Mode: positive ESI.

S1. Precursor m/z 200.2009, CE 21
74.097 = 3 [C4H12N+], 134.837 = 2, 140.143 = 25 [C9H18N+ loss of C3H8O], 158.975 = 2, 195.845 = 2, 200.201 = 100 [precursor]
-> Ion C12H26NO+, likely [M+H]+ of C12H25NO; structure open. RT = 1402 s

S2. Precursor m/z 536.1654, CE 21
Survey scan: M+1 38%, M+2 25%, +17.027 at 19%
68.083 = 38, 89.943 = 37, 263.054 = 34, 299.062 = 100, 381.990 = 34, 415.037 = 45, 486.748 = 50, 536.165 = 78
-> Likely siloxane background ion. This scan alone may not settle the call. RT = 1401 s

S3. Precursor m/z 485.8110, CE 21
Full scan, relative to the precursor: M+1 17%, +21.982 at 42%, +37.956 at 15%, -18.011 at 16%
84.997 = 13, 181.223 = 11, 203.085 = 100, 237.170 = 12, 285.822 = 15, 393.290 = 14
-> Likely inorganic or metal-containing ion. This scan alone may not settle the call. RT = 1401 s

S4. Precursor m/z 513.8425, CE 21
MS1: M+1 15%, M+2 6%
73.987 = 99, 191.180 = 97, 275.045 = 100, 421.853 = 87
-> Likely inorganic or metal-containing ion. This scan alone may not settle the call. RT = 1402 s

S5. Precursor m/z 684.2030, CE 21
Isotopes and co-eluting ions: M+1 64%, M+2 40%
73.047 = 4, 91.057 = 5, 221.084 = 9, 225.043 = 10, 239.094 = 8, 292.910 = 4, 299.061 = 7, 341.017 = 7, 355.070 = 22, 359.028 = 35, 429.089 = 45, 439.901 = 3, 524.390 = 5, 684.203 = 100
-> Likely siloxane background ion. RT = 1401 s

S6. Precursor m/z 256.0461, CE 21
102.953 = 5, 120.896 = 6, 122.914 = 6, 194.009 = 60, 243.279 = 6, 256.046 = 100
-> Ranked ion formulas (unconfirmed): C11H14NO2S2+, score 0.15. The spectrum may be mixed. RT = 1401 s

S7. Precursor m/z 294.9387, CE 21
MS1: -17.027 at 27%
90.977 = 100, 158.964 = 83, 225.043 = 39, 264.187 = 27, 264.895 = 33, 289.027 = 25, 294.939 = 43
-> Likely inorganic or metal-containing ion. RT = 1402 s

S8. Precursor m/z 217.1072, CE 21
66.932 = 6, 87.061 = 5, 111.044 = 9 [C6H7O2+], 111.963 = 6, 129.120 = 6, 155.071 = 13 [C8H11O3+ loss of C2H6O2], 173.081 = 27 [C8H13O4+ loss of C2H4O], 217.106 = 100 [precursor]
-> Tentative composition C10H17O5+. This spectrum alone may not be enough to confirm it. RT = 1402 s.
Candidates, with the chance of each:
  10% bis(2-hydroxyethyl) hexanedioate, O=C(CCCCC(=O)OCCO)OCCO as [M+H-H2O]+
  10% Lactone G (AA-DEG), O=C1CCCCC(=O)OCCOCCO1 as [M+H]+
  7% 6-[2-(2-hydroxyethoxy)ethoxy]-6-oxohexanoic acid, O=C(O)CCCCC(=O)OCCOCCO as [M+H-H2O]+
  73% something else

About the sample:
Organism: Homo sapiens; human cytomegalovirus
Acquired on: Thermo Orbitrap Exploris 240
Material: cultured primary fibroblast cells
Strain: primary human foreskin fibroblasts (HFF)
Time: 72 hours post infection
Treatment: HCMV infection with vehicle (water)
Method: positive mode, reversed phase C18
This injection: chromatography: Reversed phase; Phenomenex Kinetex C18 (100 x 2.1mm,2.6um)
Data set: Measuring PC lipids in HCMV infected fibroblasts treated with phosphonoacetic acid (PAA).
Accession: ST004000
